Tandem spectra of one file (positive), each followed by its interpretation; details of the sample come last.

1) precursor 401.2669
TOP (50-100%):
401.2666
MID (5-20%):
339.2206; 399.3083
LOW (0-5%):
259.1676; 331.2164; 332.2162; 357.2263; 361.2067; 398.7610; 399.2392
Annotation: Ion formula probably C23H38NaO4+. This ion alone may not settle the call. tR 350 s.

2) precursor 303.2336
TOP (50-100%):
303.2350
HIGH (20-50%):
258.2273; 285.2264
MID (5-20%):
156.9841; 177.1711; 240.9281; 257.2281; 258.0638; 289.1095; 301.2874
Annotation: Ion formula probably C20H31O2+. tR 356 s.

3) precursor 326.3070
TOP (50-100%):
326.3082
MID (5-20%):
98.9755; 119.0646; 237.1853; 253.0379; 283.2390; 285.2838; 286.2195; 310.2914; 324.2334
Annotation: Ion formula probably C20H40NO2+. tR 353 s.

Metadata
Source: Mus musculus
Mass spectrometer: maXis
Study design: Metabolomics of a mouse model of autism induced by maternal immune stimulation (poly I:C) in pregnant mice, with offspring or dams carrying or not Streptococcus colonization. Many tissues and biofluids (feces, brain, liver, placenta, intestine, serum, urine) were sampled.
Treatment: poly I:C, no Streptococcus
Material: brain
Study: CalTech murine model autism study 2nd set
